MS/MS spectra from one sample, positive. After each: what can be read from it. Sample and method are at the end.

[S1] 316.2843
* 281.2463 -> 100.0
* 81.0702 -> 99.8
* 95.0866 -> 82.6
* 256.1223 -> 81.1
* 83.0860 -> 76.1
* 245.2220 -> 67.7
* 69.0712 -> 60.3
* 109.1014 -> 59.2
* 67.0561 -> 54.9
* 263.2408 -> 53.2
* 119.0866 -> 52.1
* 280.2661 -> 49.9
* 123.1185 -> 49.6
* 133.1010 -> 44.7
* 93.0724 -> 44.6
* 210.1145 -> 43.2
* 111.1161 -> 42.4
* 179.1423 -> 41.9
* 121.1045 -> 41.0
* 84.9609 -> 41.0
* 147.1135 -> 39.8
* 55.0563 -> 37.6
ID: Ion formula C18H38NO3+; adduct and structure open. Eluted at 6.1 min.

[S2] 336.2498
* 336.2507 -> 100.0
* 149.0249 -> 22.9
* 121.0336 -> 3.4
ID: Ion formula C18H35NNaO3+; adduct and structure open. Another ion of the same compound would help confirm this. Eluted at 6.1 min.

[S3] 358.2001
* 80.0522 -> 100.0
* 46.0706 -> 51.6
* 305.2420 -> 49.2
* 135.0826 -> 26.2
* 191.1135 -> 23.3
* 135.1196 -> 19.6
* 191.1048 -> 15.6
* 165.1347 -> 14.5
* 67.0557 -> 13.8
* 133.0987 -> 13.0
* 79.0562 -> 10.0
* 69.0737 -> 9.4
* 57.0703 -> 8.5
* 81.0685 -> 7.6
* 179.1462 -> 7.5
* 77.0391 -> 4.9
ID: Tentative composition C21H28NO4+. A better scan would help confirm this. Some main peaks are unassigned, so the spectrum may be mixed. Eluted at 6.1 min.

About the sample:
Source given for the study: unidentified soil organisms
Mass spectrometer: TripleTOF 5600
Sample: method: positive mode, TripleTOF 5600; material: soil
Data set: Nitrogen deposition soil samples
